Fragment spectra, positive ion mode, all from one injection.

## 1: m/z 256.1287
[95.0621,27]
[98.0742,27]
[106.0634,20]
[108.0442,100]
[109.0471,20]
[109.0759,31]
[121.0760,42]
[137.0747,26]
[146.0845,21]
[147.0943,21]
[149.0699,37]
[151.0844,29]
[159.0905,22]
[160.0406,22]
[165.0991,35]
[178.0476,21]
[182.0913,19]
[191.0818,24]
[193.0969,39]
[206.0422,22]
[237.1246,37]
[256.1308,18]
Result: Best ion formula, uncertain: C11H18N3O4+. RT = 0.9 min

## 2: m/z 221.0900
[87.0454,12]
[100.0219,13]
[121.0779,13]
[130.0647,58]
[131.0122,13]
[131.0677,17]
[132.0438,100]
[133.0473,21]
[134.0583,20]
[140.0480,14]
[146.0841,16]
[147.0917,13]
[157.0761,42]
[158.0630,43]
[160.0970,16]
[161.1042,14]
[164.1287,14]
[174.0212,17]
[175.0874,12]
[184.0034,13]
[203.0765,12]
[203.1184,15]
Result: Best ion formula, uncertain: C9H14N2NaO3+. RT = 1.1 min

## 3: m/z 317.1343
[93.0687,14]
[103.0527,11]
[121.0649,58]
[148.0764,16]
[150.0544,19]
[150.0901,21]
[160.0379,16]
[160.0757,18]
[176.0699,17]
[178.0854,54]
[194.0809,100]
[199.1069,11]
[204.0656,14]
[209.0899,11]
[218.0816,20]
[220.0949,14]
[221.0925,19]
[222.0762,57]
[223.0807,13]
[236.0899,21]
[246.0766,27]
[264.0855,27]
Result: Best ion formula, uncertain: C13H21N2O7+. RT = 1.0 min

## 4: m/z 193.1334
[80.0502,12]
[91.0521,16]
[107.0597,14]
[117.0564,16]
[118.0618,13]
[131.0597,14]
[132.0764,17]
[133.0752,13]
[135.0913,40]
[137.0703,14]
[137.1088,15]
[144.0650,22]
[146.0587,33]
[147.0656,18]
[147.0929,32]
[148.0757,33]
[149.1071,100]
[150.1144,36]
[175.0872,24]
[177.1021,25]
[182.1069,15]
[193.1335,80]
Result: Mass differences fit C2H7N to 148.0757, C4H8 to 137.0703. Likely formula C11H16N2O ([M+H]+, ion C11H17N2O+). RT = 1.0 min

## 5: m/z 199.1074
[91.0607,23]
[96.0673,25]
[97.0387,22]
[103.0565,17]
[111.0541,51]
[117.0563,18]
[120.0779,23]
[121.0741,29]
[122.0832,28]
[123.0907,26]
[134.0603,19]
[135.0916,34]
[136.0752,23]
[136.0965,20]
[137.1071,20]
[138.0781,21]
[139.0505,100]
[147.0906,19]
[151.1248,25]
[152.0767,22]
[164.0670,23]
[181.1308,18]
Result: Mass differences fit CH2O2 + H2O to 135.0916. Likely formula C9H14N2O3 ([M+H]+, ion C9H15N2O3+). RT = 0.8 min

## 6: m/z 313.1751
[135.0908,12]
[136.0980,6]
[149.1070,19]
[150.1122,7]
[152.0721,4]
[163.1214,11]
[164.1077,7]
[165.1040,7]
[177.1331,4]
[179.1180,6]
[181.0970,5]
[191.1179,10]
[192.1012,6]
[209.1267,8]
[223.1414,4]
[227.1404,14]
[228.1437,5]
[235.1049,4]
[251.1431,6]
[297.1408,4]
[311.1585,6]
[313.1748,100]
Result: By mass alone: 164.1077 C10H14NO+. No confident formula. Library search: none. RT = 0.9 min

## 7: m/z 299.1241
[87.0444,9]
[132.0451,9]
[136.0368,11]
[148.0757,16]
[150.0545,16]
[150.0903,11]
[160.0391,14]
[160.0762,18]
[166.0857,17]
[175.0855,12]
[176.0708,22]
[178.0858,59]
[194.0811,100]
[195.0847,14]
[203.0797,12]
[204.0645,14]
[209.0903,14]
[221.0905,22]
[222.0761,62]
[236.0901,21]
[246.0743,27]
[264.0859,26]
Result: Mass differences fit H2O + NH3 to 264.0859. Best ion formula, uncertain: C13H19N2O6+. RT = 1.0 min

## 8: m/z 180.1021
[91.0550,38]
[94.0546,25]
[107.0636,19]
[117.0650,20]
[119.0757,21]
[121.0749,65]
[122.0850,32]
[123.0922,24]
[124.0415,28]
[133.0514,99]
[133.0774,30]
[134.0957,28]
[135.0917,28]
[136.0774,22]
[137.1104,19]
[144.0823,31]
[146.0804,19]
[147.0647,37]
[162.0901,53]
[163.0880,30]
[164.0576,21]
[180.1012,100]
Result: Mass differences fit H2O to 162.0901, CH2O2 to 134.0957. Likely formula C10H13NO2 ([M+H]+, ion C10H14NO2+). Much of the strong signal is not assigned to this ion. RT = 0.8 min

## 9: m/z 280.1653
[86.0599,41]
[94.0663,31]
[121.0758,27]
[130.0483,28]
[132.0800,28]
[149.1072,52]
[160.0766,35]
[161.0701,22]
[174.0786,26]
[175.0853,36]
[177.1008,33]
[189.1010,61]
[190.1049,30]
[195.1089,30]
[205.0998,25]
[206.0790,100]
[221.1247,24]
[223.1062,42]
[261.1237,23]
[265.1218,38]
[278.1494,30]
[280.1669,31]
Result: Mass differences fit C3H9NO2 to 189.1010. Likely formula C14H21N3O3 ([M+H]+, ion C14H22N3O3+). RT = 1.1 min

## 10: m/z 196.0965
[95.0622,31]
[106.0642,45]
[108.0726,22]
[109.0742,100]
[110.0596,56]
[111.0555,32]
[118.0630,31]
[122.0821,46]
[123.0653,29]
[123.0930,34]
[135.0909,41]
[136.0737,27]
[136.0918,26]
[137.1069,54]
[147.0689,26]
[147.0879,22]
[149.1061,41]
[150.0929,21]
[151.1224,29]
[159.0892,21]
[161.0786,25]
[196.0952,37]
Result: Likely formula C10H13NO3 ([M+H]+, ion C10H14NO3+). RT = 0.8 min

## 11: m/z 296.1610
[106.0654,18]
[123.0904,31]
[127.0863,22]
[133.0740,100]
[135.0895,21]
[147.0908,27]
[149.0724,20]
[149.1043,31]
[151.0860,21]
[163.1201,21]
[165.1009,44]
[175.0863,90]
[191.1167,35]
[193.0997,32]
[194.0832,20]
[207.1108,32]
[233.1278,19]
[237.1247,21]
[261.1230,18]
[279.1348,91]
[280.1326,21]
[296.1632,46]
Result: Mass differences fit NH3 to 279.1348, H2O + NH3 to 261.1230. Likely formula C14H21N3O4 ([M+H]+, ion C14H22N3O4+). RT = 1.2 min

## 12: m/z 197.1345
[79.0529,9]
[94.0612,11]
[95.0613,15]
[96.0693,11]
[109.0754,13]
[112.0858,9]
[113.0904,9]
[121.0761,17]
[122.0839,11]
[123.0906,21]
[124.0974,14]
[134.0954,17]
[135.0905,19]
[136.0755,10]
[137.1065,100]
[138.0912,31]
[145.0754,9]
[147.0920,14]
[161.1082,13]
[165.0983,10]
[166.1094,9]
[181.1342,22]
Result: No confident formula. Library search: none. RT = 0.9 min

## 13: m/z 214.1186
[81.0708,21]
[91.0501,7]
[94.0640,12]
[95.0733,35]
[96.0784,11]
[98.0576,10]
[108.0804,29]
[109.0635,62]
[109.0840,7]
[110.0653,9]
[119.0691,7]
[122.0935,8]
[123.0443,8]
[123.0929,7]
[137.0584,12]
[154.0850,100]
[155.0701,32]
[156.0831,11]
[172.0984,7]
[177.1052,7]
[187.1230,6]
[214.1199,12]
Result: Likely formula C9H15N3O3 ([M+H]+, ion C9H16N3O3+). RT = 1.1 min

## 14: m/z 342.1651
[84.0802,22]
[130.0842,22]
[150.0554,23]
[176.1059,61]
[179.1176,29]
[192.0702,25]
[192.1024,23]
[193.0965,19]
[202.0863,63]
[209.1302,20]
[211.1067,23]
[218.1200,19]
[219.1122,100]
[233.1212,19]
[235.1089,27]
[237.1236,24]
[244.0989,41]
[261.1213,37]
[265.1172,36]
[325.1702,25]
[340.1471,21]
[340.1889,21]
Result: By mass alone: 84.0802 C5H10N+. Possible markers: 84.0802 (lysine or pipecolate immonium). Ranked ion formulas (unconfirmed): C15H24N3O6+ (73% of fragment height). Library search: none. RT = 0.8 min

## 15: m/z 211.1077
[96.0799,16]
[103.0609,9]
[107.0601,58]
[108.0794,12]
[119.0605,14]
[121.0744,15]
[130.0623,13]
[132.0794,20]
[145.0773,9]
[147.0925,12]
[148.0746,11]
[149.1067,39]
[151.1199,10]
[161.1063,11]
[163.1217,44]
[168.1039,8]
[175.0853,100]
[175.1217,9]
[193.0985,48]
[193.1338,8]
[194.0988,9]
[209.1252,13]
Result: Mass differences fit 2 H2O to 175.0853, CH2O2 + H2O to 147.0925. Likely formula C10H14N2O3 ([M+H]+, ion C10H15N2O3+). RT = 1.1 min

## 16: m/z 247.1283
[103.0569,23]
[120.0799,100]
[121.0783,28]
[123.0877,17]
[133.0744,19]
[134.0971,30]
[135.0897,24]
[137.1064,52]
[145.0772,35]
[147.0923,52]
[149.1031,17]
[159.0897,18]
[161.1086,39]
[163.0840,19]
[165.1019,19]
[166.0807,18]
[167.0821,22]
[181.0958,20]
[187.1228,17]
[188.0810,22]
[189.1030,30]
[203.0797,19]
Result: Best ion formula, uncertain: C10H19N2O5+. This scan alone may not settle the call. RT = 1.0 min.
Chance of each structure for C10H18N2O5 [M+H]+: gamma-glutamylvaline, CC(C)C(NC(=O)CCC(N)C(=O)O)C(=O)O (24%); 2-amino-5-[[(1S)-1-carboxybutyl]amino]-5-oxopentanoic acid, CCCC(NC(=O)CCC(N)C(=O)O)C(=O)O (11%); other (65%)

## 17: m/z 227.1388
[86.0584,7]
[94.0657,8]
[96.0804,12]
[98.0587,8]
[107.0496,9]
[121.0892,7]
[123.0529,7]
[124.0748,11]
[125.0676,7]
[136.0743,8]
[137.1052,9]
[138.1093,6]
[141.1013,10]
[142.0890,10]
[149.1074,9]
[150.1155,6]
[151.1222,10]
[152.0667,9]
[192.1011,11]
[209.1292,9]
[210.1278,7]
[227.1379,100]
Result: Mass differences fit H2O + NH3 to 192.1011, C3H9NO2 to 136.0743. Best ion formula, uncertain: C11H19N2O3+. RT = 0.8 min

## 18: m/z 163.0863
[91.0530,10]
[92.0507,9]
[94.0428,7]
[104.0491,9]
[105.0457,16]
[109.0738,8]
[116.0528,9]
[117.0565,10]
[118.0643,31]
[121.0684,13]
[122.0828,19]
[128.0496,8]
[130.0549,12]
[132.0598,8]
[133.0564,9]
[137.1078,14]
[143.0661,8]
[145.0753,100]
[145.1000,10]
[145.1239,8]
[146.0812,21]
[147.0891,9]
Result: Mass differences fit H2O to 145.0753, CH3NO to 118.0643. Likely formula C9H10N2O ([M+H]+, ion C9H11N2O+). This scan alone may not settle the call. RT = 1.0 min

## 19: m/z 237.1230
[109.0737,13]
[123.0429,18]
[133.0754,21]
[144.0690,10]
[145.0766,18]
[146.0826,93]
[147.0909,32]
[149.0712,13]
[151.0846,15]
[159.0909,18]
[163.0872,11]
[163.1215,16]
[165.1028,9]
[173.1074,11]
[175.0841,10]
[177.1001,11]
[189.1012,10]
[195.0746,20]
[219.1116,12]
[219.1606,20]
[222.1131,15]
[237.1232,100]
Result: Mass differences fit H2O to 219.1116, C3H6 to 195.0746, CH2O2 + H2O to 173.1074, C2H2O3 to 163.1215. Likely formula C12H16N2O3 ([M+H]+, ion C12H17N2O3+). RT = 0.9 min

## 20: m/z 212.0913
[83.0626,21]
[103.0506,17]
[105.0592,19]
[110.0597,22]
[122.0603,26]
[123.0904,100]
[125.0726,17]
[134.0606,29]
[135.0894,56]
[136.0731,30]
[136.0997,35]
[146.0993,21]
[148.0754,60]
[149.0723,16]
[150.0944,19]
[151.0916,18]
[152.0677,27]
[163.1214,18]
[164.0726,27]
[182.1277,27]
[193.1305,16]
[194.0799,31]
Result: Mass differences fit H2O to 194.0799, CH2O2 + H2O to 148.0754. Likely formula C10H13NO4 ([M+H]+, ion C10H14NO4+). Much of the strong signal is not assigned to this ion. RT = 0.9 min

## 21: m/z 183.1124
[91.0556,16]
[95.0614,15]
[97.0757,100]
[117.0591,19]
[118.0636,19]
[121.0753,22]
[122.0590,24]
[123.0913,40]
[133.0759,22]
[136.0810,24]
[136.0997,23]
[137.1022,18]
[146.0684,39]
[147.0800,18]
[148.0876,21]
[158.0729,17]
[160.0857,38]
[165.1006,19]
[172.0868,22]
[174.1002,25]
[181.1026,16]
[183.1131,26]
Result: Mass differences fit H2O to 165.1006, C2H4O2 to 123.0913. Likely formula C9H14N2O2 ([M+H]+, ion C9H15N2O2+). Much of the strong signal is not assigned to this ion. RT = 0.8 min

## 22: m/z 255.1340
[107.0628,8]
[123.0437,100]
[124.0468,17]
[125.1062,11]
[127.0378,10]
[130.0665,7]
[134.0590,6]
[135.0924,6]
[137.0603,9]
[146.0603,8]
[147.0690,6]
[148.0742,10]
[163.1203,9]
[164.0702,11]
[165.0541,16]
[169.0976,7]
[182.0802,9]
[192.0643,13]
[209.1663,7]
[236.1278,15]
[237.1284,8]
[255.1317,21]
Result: Mass differences fit C3H9NO2 to 164.0702. Best ion formula, uncertain: C12H19N2O4+. RT = 1.0 min

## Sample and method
Organism: Solanum tuberosum
Instrument: maXis Impact
Strain: Purple Majesty
Flesh color: Purple
Method: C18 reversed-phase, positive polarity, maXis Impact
Treatment: Chips
Material: potato tuber
Study: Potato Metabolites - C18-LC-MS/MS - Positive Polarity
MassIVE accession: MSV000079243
